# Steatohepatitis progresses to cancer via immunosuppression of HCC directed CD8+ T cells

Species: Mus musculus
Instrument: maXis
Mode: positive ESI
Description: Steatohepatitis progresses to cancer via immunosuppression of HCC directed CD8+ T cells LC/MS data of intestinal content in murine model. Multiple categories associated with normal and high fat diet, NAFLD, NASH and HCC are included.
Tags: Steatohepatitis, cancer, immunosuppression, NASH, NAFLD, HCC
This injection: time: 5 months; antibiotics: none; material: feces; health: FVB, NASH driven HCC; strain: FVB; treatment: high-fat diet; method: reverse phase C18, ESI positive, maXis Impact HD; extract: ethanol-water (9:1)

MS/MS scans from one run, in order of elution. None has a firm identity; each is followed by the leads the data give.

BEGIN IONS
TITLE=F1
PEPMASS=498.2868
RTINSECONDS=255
496.2901 443
480.2664 227
478.2650 482
463.2655 353
462.2617 999 C26H40NO4S+ loss of 2 H2O
460.2379 161
337.2495 261 C24H33O+
225.1594 177
201.1653 179 C12H25S+
185.0639 171 C9H13O2S+
147.1186 171 C8H19S+
126.0210 417 C2H8NO3S+
120.0855 171
119.0859 163 C9H11+
END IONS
Tentative composition C26H44NO6S+. Class: Steroids and steroid derivatives.

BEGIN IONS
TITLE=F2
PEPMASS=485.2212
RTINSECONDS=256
485.2168 260 precursor
447.2629 183
387.2499 324 C24H35O4+ loss of H2O4S
370.2446 289
369.2404 999 C21H37O3S+
351.2323 299
333.2250 139
333.1714 156
303.0477 761
227.1403 156 C16H19O+
194.1096 124
175.1131 163 C9H19OS+
145.1056 129
143.0828 151
END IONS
Tentative composition C24H37O8S+.

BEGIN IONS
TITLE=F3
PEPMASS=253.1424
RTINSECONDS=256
253.1395 340 precursor
250.1337 135
241.1271 191
239.0396 123
237.2009 127
235.1687 112
235.1361 217
214.0885 116
180.1010 127
137.0585 999 C8H9O2+
135.1149 101 C10H15+
125.0593 112 C7H9O2+
113.0931 97
83.0857 101 C6H11+
END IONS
Ion C14H21O4+, likely [M+H]+ of C14H20O4; structure open. This scan alone may not settle the call.

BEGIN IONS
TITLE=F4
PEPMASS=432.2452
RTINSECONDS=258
432.2436 999 precursor
430.3064 109
416.2487 169
412.2060 129
365.9048 112
363.2988 112
335.2256 175 C17H32N2NaO3+ loss of C4H3NO2
335.1911 273
305.2152 135 C16H30N2NaO2+
289.1916 132
175.1094 123
151.1140 112
137.1794 109
131.0225 118
END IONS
Tentative composition C21H35N3NaO5+. This scan alone may not settle the call.

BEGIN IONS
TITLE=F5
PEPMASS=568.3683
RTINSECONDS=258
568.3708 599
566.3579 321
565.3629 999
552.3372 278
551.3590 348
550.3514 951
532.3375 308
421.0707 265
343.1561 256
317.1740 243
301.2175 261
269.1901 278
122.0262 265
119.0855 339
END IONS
Losses from the precursor: H2O to 550.3514. Fragments with one fitting formula: 119.0855 C9H11+. No confident formula. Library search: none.

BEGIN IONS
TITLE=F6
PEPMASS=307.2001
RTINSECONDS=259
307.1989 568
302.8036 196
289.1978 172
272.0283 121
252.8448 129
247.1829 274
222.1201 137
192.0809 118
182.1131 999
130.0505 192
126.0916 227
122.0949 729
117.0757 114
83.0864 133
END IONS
Tentative composition C17H27N2O3+. This scan alone may not settle the call.

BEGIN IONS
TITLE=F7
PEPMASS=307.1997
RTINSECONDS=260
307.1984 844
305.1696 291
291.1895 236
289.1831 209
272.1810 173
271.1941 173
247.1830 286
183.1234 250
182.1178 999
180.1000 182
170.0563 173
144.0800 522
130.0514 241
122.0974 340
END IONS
Tentative composition C17H27N2O3+. This scan alone may not settle the call.

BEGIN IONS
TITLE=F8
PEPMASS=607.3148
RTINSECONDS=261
607.3146 360 precursor
605.2941 65
482.2255 100
347.1550 43
317.1498 40
315.1310 40
305.1844 35
304.1738 106
303.1686 863 C17H23N2O3+
287.1367 42 C16H19N2O3+
182.0821 37
181.1041 113
180.1012 999 C10H14NO2+
124.0741 40
END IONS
Ion C33H43N4O7+, likely [M+H]+ of C33H42N4O7; structure open.

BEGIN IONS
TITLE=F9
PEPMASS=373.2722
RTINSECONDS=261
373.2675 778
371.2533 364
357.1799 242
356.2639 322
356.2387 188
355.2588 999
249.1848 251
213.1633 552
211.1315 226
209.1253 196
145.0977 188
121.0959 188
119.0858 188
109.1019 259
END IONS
Composition C24H37O3+; not identified further. This scan alone may not settle the call. Some main peaks are unassigned, so the spectrum may be mixed.

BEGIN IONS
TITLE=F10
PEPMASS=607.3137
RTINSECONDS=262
607.3099 385 precursor
605.2858 51
482.2278 41
317.1432 32
315.1326 38
304.1677 137
303.1670 720
301.1553 33
181.1052 139
180.1003 999 C10H14NO2+
179.0865 39
164.0700 38
124.0760 71 C7H10NO+
120.0799 39
END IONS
Ion C33H43N4O7+, likely [M+H]+ of C33H42N4O7; structure open.

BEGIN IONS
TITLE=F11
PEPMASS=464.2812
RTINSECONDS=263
464.2813 999 precursor
462.2625 184
430.2957 152 C26H40NO4+ loss of H2S
369.0995 120
339.2691 116
303.0460 205
262.1072 124
215.1810 193 C13H27S+
208.0608 160
197.1318 137 C15H17+
187.1474 158 C14H19+
159.1111 113
157.0983 154
126.0211 193 C2H8NO3S+
END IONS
Tentative composition C26H42NO4S+. This scan alone may not settle the call.

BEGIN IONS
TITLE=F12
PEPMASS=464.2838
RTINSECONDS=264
464.2831 999 precursor
462.2718 174
339.2619 139
262.1105 155 C11H20NO4S+
231.1759 139 C13H27OS+
215.1765 190 C16H23+
194.1242 136
180.1031 160 C7H18NO2S+
177.1260 134 C12H17O+
175.1444 125
166.0957 150
159.1127 144
139.0488 248
126.0204 174 C2H8NO3S+
END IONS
Tentative composition C26H42NO4S+. This scan alone may not settle the call.

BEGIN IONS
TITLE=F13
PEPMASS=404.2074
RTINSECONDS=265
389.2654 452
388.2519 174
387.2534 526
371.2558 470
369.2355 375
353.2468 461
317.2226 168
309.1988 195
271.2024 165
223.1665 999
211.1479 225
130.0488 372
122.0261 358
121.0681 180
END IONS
No confident formula. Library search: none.

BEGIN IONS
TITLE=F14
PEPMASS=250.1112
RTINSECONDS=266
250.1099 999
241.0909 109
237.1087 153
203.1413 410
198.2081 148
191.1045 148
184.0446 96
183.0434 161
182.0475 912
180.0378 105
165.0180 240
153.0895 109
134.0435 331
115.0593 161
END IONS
Tentative composition C11H16N5S+. This scan alone may not settle the call.

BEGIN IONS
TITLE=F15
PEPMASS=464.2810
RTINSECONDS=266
464.2808 999 precursor
462.2711 97
445.2943 177
429.2991 106
427.2584 92
339.2646 157 C24H35O+
208.0687 84
207.1364 90 C13H19O2+
201.1640 232
161.1005 97
149.1304 146 C11H17+
133.1006 148 C10H13+
123.1159 146 C9H15+
111.0854 86
END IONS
Tentative composition C26H42NO4S+. This scan alone may not settle the call.

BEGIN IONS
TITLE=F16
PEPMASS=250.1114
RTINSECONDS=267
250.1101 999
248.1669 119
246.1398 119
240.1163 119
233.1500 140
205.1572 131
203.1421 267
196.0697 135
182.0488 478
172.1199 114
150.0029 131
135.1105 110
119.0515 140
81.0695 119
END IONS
Tentative composition C11H16N5S+. This scan alone may not settle the call.

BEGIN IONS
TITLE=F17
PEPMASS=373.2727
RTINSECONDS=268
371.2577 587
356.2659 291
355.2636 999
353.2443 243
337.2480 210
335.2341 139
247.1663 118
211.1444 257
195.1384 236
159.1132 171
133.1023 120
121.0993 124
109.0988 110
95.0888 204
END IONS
Tentative composition C24H37O3+.

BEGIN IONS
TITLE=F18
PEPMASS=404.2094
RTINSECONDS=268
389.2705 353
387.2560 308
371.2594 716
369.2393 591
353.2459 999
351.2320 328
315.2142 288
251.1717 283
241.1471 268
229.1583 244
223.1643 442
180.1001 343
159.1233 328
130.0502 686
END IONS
No confident formula. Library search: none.

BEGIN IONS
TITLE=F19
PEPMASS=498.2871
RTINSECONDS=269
498.2838 191 precursor
480.2762 610 C26H42NO5S+ loss of H2O
465.2811 188
464.2811 999
462.2680 924 C26H40NO4S+ loss of 2 H2O
355.2643 171
337.2641 281
255.2068 168 C19H27+
209.1283 181
208.0642 166 C7H14NO4S+
149.1299 208 C11H17+
145.1035 171 C8H17S+
133.1010 196 C10H13+
126.0209 354 C2H8NO3S+
END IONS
Tentative composition C26H44NO6S+. Class: Steroids and steroid derivatives.

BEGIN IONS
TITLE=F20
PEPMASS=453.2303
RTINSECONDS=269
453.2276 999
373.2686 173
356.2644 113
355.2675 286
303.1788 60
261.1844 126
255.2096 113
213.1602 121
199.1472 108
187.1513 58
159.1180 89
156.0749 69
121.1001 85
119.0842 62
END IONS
Tentative composition C24H37O6S+. Another ion of the same compound would help confirm this.

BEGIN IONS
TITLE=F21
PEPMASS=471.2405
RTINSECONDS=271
471.2364 265 precursor
454.2300 85
453.2251 127 C24H37O6S+ loss of H2O
374.2731 109
373.2729 290 C24H37O3+ loss of H2O4S
356.2670 188
355.2619 999 C21H39O2S+
337.2501 142
213.1610 155 C16H21+
161.1301 111 C12H17+
159.1167 200 C12H15+
147.1149 86 C11H15+
135.1158 74 C10H15+
131.0860 88 C10H11+
END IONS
Tentative composition C24H39O7S+. Class: Steroids and steroid derivatives.

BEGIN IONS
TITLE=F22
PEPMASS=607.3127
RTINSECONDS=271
607.3145 328 precursor
564.2238 59
563.2177 101
527.1972 76
482.2267 99
447.2447 70
429.2285 58
347.1537 57 C13H23N4O7+
304.1718 120
303.1683 715 C17H23N2O3+
181.1062 110
180.1008 999 C10H14NO2+
164.0664 55 C4H10N3O4+
124.0749 90 C7H10NO+
END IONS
Ion C33H43N4O7+, likely [M+H]+ of C33H42N4O7; structure open. Class: Tetrapyrroles and derivatives.

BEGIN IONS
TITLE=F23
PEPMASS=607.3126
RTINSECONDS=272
607.3121 389 precursor
586.2293 77
568.2196 61
563.2189 130
545.1964 132
527.2020 113
482.2242 78 C26H32N3O6+
447.2379 90
304.1689 166 C21H22NO+
303.1696 672
182.0776 72
181.1038 74
180.1017 999 C10H14NO2+
124.0750 72 C7H10NO+
END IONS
Ion C33H43N4O7+, likely [M+H]+ of C33H42N4O7; structure open. Class: Tetrapyrroles and derivatives.

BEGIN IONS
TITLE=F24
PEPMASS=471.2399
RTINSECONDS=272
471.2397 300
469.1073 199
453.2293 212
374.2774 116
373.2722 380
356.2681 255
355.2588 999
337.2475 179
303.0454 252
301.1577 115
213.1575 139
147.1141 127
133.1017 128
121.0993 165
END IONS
Tentative composition C24H39O7S+. This scan alone may not settle the call. Some main peaks are unassigned, so the spectrum may be mixed.

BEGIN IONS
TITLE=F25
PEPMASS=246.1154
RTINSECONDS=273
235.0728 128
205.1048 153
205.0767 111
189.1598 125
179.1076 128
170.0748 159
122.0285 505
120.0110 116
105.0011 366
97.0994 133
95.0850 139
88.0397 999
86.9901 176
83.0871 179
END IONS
Fragments with one fitting formula: 97.0994 C7H13+, 88.0397 C3H6NO2+. No confident formula. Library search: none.

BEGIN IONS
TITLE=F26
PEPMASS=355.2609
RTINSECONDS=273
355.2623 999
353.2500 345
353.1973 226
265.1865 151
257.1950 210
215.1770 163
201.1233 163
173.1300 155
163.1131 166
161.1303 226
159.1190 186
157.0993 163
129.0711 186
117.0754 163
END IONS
Composition C24H35O2+; not identified further. This scan alone may not settle the call. Some main peaks are unassigned, so the spectrum may be mixed.

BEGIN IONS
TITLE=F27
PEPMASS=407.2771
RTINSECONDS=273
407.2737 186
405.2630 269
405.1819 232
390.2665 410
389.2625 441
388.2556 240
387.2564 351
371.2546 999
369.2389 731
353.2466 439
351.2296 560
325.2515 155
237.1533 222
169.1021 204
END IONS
Tentative composition C24H39O5+.

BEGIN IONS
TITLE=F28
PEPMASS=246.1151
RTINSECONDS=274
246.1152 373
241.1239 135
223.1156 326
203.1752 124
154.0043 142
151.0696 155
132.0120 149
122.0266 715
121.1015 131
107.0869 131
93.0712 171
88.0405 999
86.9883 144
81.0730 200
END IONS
Fragments with one fitting formula: 121.1015 C9H13+, 88.0405 C3H6NO2+. No confident formula. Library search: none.

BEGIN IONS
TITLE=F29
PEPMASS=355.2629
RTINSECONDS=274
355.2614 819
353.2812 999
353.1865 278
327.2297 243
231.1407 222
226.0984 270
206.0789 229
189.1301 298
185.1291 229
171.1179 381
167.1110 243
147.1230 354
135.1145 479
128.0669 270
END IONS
Composition C24H35O2+; not identified further. This scan alone may not settle the call. Some main peaks are unassigned, so the spectrum may be mixed.
